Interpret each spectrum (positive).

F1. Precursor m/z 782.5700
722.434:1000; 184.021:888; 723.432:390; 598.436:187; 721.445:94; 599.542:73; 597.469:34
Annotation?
Tentative composition C44H81NO8P+. A better scan would help confirm this. Much of the strong signal is not assigned to this ion. Elutes at 1154 s.

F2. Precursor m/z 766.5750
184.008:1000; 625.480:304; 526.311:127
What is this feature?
Tentative composition C44H81NO7P+. Likely class: Glycerophospholipids. A better scan would help confirm this. (p = 0.85). Elutes at 1175 s.

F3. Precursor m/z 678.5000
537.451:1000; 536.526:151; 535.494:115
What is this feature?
Tentative composition C44H69ClNO2+. A better scan would help confirm this. Elutes at 1084 s.

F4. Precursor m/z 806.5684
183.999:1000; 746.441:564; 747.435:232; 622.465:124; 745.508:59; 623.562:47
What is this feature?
Tentative composition C46H81NO8P+. A better scan would help confirm this. Elutes at 1070 s.

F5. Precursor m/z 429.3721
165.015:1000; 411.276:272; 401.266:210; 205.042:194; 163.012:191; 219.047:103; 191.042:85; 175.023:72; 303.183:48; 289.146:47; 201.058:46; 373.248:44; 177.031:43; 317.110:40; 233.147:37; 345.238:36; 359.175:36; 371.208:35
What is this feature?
Composition C29H49O2+; not identified further. A better scan would help confirm this. Much of the strong signal is not assigned to this ion. Elutes at 999 s.

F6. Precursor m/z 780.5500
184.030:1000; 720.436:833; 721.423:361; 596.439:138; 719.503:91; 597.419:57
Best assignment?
Tentative composition C44H79NO8P+. A better scan would help confirm this. Much of the strong signal is not assigned to this ion. Elutes at 1058 s.

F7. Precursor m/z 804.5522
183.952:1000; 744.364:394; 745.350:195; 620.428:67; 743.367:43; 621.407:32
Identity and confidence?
Tentative composition C46H79NO8P+. A better scan would help confirm this. Much of the strong signal is not assigned to this ion. Elutes at 1024 s.

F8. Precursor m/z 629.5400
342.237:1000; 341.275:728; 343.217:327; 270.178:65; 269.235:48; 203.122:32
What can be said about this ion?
Tentative composition C41H71O4+. The selected precursor is its M+2 isotope peak. Elutes at 1017 s.

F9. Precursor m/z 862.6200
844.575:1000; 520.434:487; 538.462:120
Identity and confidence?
Tentative composition C46H88NO13+. A better scan would help confirm this. Much of the strong signal is not assigned to this ion. Elutes at 1095 s.

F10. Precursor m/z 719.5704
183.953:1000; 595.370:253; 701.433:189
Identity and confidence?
Tentative composition C39H80N2O7P+. A better scan would help confirm this. Elutes at 1051 s.

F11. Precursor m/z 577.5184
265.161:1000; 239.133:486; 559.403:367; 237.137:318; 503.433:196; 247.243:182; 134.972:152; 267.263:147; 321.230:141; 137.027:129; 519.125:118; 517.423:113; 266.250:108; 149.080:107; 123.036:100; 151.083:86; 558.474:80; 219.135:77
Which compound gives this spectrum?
Composition C37H69O4+; not identified further. A better scan would help confirm this. Elutes at 1008 s.

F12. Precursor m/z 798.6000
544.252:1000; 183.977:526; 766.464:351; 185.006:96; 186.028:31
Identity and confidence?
Tentative composition C45H85NO8P+. A better scan would help confirm this. Much of the strong signal is not assigned to this ion. Elutes at 1160 s.

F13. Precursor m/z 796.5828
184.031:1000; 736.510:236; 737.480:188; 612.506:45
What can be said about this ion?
Tentative composition C45H83NO8P+. Elutes at 1178 s.

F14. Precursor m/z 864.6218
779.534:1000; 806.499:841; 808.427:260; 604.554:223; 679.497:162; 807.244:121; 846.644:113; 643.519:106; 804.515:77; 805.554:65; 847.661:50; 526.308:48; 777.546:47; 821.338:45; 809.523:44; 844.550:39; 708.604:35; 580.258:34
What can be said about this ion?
Tentative composition C46H90NO11S+. A better scan would help confirm this. Elutes at 1034 s.

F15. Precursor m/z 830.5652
647.502:1000; 146.982:487 C2H5NaO4P+; 625.520:232 C41H69O4+; 771.495:186 C43H73NaO8P+ (C3H9N lost); 830.568:52 C46H82NNaO8P+ (precursor)
Annotation?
C46H82NNaO8P+; most likely C46H82NO8P as [M+Na]+. No structure assigned. Likely class: Glycerophospholipids. (p = 0.78). Elutes at 1130 s.

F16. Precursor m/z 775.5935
146.982:1000; 592.530:779 C37H70NO4+; 570.548:549; 716.523:256 C39H75NO8P+ (C3H9N lost); 775.597:101 C42H84N2O8P+ (precursor); 474.298:64 C24H45NO6P+; 184.073:36
What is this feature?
Tentative composition C42H84N2O8P+. A better scan would help confirm this. (p = 0.79). Elutes at 1162 s.

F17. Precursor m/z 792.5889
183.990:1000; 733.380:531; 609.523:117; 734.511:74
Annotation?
Tentative composition C46H83NO7P+. Much of the strong signal is not assigned to this ion. Elutes at 1112 s.

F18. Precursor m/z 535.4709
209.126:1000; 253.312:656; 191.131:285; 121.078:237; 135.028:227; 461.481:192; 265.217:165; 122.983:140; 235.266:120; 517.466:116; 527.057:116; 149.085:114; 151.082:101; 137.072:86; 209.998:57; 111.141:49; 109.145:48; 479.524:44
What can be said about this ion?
Composition C34H63O4+; not identified further. A better scan would help confirm this. Much of the strong signal is not assigned to this ion. Elutes at 1085 s.

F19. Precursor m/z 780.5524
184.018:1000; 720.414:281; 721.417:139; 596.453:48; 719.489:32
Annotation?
Tentative composition C44H79NO8P+. A better scan would help confirm this. Much of the strong signal is not assigned to this ion. Elutes at 1030 s.

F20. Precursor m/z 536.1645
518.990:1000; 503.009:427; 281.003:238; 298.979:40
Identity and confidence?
Reads as siloxane background ion. A better scan would help confirm this. (p = 0.93). Elutes at 1110 s.

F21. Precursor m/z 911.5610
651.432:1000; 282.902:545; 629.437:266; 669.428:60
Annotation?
Tentative composition C47H85NaO13P+. A better scan would help confirm this. Elutes at 1067 s.

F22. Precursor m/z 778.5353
595.470:1000; 146.982:622 C2H5NaO4P+; 573.488:302 C37H65O4+; 719.463:232 C39H69NaO8P+ (C3H9N lost); 184.073:101; 778.537:70 C42H78NNaO8P+ (precursor); 463.222:49 C23H37NaO6P+; 313.274:35
Annotation?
Tentative composition C42H78NNaO8P+. Likely class: Glycerophospholipids. (p = 0.51). Elutes at 1077 s.

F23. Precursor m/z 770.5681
184.037:1000 C4H11NO5P+; 646.478:266; 645.484:258 C36H70O7P+
What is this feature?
Tentative composition C43H81NO8P+. Elutes at 1086 s.

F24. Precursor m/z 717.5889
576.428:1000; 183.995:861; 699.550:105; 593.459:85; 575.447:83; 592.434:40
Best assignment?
Probably PE-Cer 38:1;O2, C40H81N2O6P, as [M+H]+. A better scan would help confirm this. (p = 0.75). Elutes at 1166 s.

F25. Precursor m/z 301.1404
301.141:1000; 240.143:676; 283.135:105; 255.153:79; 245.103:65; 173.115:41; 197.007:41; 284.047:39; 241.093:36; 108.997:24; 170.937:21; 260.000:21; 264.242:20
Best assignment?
Composition C16H22NaO4+; not identified further. Another ion of the same compound would help confirm this. Elutes at 1004 s.

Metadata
Organism: Homo sapiens
Instrument: LTQ Velos ETD
Preparation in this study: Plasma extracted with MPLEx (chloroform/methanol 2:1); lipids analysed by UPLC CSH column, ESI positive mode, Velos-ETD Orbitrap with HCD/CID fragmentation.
Material: blood plasma
Clinical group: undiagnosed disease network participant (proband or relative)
Method: LC-MS/MS lipidomics, positive mode
Study: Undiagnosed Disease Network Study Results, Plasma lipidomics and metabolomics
